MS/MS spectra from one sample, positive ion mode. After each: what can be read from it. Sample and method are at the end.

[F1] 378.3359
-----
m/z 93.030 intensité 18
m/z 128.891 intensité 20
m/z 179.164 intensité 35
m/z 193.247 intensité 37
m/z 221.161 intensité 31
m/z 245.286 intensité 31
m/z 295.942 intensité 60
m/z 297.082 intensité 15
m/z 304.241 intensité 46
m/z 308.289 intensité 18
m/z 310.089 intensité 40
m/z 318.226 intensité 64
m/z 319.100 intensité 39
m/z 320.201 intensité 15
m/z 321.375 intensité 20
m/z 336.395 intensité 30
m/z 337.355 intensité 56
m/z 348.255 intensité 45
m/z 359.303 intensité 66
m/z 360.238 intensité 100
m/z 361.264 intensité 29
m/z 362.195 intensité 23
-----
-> Tentative composition C22H45NNaO2+. This ion alone may not settle the call. Much of the strong signal is not assigned to this ion. Observed at 32.9 min.

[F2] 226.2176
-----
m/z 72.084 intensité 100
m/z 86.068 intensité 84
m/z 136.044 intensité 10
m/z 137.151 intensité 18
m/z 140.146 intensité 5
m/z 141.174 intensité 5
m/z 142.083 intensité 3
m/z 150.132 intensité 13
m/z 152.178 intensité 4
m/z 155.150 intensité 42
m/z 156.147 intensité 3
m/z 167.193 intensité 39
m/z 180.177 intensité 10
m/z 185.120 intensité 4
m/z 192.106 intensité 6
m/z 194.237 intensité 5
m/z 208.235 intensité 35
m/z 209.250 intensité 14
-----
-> Tentative composition C14H28NO+. A better scan would help confirm this. Much of the strong signal is not assigned to this ion. Observed at 32.9 min.

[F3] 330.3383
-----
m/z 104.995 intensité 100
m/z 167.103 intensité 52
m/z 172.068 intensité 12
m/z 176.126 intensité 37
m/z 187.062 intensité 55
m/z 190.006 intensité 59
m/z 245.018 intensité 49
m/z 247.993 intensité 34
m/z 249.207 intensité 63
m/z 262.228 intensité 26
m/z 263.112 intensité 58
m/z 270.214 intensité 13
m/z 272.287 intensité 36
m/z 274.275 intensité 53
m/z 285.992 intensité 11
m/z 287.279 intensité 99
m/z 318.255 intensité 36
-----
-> Tentative composition C20H44NO2+. Much of the strong signal is not assigned to this ion. Observed at 32.6 min.

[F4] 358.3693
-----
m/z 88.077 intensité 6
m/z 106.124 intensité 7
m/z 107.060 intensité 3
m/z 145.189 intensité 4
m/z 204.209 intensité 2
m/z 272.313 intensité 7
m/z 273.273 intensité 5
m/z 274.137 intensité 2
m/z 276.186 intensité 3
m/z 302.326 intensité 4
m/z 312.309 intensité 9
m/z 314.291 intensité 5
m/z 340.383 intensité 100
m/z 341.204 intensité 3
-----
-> Tentative composition C22H48NO2+. Observed at 32.7 min.

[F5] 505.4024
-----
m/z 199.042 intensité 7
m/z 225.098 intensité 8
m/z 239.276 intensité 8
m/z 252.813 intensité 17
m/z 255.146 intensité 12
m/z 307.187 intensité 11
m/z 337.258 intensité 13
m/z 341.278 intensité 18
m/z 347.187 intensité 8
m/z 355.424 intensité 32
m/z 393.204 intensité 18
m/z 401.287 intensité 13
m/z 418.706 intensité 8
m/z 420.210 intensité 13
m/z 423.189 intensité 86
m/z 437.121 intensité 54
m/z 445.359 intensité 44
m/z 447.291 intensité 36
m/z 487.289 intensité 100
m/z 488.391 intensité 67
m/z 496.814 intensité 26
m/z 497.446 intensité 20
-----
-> Tentative composition C30H53N2O4+. A better scan would help confirm this. Much of the strong signal is not assigned to this ion. Observed at 32.9 min.

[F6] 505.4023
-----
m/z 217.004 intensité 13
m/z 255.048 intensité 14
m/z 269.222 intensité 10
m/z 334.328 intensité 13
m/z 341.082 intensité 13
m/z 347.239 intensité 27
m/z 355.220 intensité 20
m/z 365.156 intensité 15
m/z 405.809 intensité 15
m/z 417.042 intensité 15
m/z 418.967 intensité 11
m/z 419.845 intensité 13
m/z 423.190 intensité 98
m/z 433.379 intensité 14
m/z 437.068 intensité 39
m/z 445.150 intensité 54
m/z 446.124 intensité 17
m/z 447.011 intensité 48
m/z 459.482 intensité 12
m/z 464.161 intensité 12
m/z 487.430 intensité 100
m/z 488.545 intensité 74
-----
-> Tentative composition C30H53N2O4+. A better scan would help confirm this. Much of the strong signal is not assigned to this ion. Observed at 32.7 min.

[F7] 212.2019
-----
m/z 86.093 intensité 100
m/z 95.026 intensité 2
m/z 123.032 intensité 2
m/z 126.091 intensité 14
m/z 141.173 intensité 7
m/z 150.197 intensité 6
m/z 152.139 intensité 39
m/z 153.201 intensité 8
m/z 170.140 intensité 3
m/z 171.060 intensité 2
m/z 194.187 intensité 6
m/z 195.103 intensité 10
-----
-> Tentative composition C13H26NO+. Much of the strong signal is not assigned to this ion. Observed at 32.7 min.

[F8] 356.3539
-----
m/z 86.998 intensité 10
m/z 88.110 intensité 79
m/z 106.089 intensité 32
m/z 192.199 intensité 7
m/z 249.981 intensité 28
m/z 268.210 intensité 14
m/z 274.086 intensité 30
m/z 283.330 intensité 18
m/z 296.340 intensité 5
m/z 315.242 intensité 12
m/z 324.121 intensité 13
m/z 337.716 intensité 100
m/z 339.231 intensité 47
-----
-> Tentative composition C22H46NO2+. Much of the strong signal is not assigned to this ion. Observed at 32.6 min.

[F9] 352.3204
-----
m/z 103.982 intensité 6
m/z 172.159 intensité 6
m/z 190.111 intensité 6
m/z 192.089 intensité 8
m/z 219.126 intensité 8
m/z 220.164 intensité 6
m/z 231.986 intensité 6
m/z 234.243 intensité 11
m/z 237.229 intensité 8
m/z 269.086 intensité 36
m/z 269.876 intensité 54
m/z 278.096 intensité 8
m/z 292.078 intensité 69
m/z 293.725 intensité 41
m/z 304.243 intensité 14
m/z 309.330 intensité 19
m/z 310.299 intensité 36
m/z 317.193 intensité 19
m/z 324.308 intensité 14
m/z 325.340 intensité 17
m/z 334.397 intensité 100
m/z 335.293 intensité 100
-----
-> Tentative composition C20H43NNaO2+. This ion alone may not settle the call. Much of the strong signal is not assigned to this ion. Observed at 32.6 min.

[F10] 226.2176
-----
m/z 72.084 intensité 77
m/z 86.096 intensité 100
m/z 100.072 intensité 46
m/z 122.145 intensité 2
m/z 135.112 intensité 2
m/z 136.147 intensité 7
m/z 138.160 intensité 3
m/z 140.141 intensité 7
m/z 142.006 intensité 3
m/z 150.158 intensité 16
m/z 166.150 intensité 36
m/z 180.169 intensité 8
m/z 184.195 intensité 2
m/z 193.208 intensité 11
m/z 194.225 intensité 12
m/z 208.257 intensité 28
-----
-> Tentative composition C14H28NO+. Much of the strong signal is not assigned to this ion. Observed at 32.7 min.

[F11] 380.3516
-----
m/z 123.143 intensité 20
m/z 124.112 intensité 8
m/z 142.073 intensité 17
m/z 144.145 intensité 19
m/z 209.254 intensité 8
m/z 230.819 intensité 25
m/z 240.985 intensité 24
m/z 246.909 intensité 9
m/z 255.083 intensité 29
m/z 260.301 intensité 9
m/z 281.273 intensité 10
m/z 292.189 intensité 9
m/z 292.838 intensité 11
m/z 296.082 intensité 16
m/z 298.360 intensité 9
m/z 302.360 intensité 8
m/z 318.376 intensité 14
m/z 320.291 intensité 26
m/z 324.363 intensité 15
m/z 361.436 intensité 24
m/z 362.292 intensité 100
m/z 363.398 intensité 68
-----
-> Tentative composition C22H47NNaO2+. This ion alone may not settle the call. Much of the strong signal is not assigned to this ion. Observed at 32.6 min.

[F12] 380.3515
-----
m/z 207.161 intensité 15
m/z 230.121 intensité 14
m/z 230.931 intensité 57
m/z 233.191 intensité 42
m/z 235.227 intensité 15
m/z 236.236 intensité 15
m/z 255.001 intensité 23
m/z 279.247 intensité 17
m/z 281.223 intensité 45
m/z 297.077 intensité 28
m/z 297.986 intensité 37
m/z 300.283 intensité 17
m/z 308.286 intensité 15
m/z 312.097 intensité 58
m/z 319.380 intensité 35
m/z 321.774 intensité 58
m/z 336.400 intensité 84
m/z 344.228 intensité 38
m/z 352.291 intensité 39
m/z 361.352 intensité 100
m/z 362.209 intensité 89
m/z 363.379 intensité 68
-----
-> Tentative composition C22H47NNaO2+. This ion alone may not settle the call. Much of the strong signal is not assigned to this ion. Observed at 32.8 min.

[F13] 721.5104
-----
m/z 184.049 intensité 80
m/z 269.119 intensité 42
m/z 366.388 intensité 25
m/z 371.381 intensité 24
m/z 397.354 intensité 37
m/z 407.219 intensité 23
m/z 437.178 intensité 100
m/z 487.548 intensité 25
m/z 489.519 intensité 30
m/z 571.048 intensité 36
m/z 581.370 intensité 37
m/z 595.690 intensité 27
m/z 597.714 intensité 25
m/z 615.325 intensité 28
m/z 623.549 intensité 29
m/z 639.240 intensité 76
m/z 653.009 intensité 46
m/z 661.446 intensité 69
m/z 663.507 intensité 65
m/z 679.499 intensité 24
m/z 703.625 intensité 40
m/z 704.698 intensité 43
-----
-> Losses from the precursor: C2H2O to 679.499. No formula scored well. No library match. Observed at 32.8 min.

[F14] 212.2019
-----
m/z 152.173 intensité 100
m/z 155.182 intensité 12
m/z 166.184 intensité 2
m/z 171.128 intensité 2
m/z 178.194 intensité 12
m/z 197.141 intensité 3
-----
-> Tentative composition C13H26NO+. Much of the strong signal is not assigned to this ion. Observed at 32.9 min.

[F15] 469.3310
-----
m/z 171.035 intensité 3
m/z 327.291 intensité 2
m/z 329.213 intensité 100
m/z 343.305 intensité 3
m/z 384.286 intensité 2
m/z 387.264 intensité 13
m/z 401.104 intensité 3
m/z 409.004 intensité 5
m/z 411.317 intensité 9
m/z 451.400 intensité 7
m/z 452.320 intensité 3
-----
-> Ion C28H46NaO4+, likely [M+Na]+ of C28H46O4; structure open. Observed at 32.8 min.
Assigned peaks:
- 329.213 C21H29O3+

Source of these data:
Source: Homo sapiens
Acquired on: LTQ Orbitrap Velos
Sample metadata: strain: HEK293T; time: 48 h; material: cells; treatment: viral protein orf9b plasmid
Title: A global lipid map reveals host dependency factors conserved across SARS-CoV-2 variants
